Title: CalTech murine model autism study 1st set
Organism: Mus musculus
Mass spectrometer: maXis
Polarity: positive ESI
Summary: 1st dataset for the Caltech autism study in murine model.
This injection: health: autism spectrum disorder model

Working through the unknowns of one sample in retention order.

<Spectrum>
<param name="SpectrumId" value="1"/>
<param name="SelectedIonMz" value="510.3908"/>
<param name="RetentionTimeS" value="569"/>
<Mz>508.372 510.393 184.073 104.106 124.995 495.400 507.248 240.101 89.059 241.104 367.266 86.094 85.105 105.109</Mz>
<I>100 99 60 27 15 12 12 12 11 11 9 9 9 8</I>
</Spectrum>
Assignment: Ion C26H57NO6P+, likely [M+H]+ of C26H56NO6P; structure open.

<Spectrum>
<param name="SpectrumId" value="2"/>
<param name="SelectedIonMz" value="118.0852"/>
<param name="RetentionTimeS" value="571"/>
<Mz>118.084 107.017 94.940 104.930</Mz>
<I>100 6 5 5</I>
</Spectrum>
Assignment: Best ion formula, uncertain: C5H12NO2+.

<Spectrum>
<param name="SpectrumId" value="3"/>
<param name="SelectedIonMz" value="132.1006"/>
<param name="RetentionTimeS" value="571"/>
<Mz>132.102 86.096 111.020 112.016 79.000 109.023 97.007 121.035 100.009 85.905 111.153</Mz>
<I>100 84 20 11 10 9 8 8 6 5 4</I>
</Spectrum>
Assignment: Tentatively Leucine, CC(C)CC(N)C(=O)O or a related isomer (C6H13NO2, [M+H]+). Likely class: Carboxylic acids and derivatives. This scan alone may not settle the call. Estimated probability 0.56.
Fragment ions: m/z 86.096 C5H12N+ (CH2O2 lost); m/z 132.102 C6H14NO2+ (precursor)
Chance of each structure for C6H13NO2 [M+H]+: Leucine, CC(C)CC(N)C(=O)O (0.56); Isoleucine, CCC(C)C(N)C(=O)O (0.07); not listed (0.37)

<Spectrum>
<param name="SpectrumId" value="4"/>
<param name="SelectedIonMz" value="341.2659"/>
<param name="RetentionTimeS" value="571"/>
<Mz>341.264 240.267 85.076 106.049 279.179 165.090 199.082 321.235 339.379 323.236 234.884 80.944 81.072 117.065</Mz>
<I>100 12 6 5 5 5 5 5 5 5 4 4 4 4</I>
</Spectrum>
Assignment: By mass alone: 106.049 C3H8NO3+, 85.076 C4H9N2+. Formula: undetermined. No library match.

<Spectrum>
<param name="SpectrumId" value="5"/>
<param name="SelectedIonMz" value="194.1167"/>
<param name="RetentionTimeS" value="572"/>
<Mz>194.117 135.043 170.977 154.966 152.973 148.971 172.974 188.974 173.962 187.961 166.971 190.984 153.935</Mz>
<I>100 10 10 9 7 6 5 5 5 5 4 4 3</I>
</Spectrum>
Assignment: Best ion formula, uncertain: C11H16NO2+.

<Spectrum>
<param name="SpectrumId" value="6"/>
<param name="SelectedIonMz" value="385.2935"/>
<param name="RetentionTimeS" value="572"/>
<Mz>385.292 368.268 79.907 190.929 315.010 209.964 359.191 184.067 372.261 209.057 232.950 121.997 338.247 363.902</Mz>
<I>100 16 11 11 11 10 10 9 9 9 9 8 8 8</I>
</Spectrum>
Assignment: Best ion formula, uncertain: C20H42NaO5+. This ion alone may not settle the call.

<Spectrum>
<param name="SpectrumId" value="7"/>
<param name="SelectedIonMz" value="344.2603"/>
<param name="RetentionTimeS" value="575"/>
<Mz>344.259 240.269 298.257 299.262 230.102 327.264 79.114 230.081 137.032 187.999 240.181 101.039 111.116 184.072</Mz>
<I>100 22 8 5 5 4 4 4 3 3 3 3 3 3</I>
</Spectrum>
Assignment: By mass alone: 111.116 C8H15+, 101.039 C8H5+. Formula: undetermined. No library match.

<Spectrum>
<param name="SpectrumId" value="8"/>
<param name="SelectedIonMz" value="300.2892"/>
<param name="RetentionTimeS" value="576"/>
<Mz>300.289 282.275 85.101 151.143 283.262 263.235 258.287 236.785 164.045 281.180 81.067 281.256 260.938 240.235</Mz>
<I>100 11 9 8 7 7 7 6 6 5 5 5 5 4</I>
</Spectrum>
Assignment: Ion formula C18H38NO2+; adduct and structure open.

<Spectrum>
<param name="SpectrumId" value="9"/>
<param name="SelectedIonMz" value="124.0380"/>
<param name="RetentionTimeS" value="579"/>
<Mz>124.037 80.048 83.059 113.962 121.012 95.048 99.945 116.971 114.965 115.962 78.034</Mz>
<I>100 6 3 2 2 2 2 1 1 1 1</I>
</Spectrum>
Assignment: Best ion formula, uncertain: C6H6NO2+. This scan alone may not settle the call.

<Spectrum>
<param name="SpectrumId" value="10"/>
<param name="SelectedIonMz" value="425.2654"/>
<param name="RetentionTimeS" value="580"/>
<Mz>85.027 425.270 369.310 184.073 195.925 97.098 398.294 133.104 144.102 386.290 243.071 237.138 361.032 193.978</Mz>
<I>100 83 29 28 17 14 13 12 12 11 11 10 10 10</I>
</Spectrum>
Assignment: By mass alone: 144.102 C7H14NO2+. Formula: undetermined. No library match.

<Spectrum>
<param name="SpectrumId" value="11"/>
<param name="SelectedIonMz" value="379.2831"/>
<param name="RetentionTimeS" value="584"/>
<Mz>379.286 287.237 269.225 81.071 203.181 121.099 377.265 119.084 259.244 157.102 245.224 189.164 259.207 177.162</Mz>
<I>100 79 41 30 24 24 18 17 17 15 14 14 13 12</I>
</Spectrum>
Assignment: Formula: undetermined. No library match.

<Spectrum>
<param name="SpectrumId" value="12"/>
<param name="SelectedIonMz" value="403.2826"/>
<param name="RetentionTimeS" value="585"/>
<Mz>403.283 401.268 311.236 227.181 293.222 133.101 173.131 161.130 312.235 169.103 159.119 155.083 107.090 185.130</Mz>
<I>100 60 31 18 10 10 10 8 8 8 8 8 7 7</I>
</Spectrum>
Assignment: Best ion formula, uncertain: C25H39O4+.

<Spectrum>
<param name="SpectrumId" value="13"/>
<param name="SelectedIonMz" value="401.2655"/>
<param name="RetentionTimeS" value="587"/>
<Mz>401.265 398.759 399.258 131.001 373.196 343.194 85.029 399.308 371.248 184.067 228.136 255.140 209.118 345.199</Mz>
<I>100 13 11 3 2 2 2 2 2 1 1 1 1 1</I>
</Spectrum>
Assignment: Best ion formula, uncertain: C23H38NaO4+. This ion alone may not settle the call.

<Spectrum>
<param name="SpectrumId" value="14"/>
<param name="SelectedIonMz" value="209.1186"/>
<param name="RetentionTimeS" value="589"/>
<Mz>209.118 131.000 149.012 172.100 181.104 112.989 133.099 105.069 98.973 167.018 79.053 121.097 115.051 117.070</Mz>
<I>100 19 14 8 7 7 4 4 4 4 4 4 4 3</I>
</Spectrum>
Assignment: By mass alone: 117.070 C9H9+, 105.069 C8H9+. Formula: undetermined. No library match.

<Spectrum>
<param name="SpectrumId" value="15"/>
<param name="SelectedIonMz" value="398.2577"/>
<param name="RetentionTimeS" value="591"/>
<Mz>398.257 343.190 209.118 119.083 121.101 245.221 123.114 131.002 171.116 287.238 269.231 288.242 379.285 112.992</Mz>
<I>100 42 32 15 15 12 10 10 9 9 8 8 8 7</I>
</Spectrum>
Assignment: By mass alone: 171.116 C13H15+, 121.101 C9H13+. Formula: undetermined. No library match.

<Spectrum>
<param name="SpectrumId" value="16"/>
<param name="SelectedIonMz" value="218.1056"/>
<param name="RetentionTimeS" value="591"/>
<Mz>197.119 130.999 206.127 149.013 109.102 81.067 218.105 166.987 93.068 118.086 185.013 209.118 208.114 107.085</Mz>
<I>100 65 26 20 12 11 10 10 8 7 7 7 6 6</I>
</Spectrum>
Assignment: By mass alone: 109.102 C8H13+. Formula: undetermined. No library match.

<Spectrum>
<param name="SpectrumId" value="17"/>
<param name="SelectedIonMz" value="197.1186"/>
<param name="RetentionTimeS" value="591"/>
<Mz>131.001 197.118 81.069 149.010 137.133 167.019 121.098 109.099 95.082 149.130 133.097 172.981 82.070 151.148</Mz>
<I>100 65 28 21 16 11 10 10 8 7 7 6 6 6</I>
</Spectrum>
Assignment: By mass alone: 137.133 C10H17+. Formula: undetermined. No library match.

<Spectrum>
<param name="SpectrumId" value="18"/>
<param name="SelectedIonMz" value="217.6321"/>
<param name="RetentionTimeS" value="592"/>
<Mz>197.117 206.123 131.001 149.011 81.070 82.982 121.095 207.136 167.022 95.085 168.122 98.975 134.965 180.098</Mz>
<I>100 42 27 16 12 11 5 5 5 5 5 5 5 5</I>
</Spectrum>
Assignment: Formula: undetermined. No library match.

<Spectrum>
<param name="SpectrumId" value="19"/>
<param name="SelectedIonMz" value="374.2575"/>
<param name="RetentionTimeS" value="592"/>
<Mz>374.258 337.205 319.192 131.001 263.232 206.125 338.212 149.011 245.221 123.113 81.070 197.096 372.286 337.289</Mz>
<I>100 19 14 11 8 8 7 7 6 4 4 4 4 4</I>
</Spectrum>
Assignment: By mass alone: 81.070 C6H9+. Formula: undetermined. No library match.

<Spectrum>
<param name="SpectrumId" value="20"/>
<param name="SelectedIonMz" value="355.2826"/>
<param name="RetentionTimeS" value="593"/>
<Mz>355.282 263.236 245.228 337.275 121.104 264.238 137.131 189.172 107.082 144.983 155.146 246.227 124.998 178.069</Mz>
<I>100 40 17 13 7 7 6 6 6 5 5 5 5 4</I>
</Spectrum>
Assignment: A weak lead: MG 18:2, C21H38O4, [M+H]+.

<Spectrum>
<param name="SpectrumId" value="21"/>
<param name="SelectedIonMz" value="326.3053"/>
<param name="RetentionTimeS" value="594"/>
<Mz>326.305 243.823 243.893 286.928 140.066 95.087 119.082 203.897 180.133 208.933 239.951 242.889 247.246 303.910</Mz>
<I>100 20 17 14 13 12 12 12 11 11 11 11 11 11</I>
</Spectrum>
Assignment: Best ion formula, uncertain: C20H40NO2+. Some main peaks are unassigned, so the spectrum may be mixed.

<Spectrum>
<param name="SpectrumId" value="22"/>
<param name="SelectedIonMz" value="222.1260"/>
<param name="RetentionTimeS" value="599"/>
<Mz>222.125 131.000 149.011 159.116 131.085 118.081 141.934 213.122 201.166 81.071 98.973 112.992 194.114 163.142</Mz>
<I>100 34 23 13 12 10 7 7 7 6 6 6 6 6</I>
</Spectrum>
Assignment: By mass alone: 163.142 C7H19N2O2+, 159.116 C12H15+, 131.085 C10H11+. Formula: undetermined. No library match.

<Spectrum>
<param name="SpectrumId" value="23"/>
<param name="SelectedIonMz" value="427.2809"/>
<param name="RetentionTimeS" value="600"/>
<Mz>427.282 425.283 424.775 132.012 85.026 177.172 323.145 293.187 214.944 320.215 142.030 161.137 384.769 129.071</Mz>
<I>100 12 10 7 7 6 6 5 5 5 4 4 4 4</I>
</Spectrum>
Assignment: Best ion formula, uncertain: C25H40NaO4+. This ion alone may not settle the call.

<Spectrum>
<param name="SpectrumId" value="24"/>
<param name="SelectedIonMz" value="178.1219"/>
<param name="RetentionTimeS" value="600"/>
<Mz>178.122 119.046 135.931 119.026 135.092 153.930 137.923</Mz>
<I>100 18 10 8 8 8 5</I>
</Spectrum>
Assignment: Best ion formula, uncertain: C11H16NO+. This scan alone may not settle the call.

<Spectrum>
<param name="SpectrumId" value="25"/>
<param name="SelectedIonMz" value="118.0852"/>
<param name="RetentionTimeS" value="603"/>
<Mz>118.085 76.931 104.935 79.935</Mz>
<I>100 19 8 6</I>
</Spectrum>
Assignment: Best ion formula, uncertain: C5H12NO2+.

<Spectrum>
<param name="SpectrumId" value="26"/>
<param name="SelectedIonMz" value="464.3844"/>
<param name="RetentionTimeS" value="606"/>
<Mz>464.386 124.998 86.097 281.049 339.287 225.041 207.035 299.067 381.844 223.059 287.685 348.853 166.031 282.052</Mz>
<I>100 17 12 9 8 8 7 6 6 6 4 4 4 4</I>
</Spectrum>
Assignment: By mass alone: 86.097 C5H12N+. Commonly read as 86.097 (leucine or isoleucine immonium), though other structures fit. Formula: undetermined. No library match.

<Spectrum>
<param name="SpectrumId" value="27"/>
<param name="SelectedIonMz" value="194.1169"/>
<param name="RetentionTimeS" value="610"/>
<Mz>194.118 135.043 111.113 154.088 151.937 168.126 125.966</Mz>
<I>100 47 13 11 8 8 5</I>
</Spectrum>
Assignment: Best ion formula, uncertain: C11H16NO2+. Estimated probability 0.80.
Fragment ions: m/z 135.043 C8H7O2+ (C3H9N lost); m/z 194.118 C11H16NO2+ (precursor)

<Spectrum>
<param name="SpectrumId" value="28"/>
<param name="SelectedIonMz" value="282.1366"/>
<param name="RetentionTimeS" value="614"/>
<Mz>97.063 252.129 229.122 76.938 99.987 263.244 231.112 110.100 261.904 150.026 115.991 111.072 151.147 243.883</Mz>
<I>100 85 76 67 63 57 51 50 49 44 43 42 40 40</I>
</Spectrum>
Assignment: Formula: undetermined. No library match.

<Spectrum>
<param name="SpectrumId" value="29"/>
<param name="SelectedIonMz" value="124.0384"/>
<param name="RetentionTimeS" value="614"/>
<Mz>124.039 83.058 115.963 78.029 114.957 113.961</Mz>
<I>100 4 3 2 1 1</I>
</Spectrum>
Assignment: Best ion formula, uncertain: C6H6NO2+.
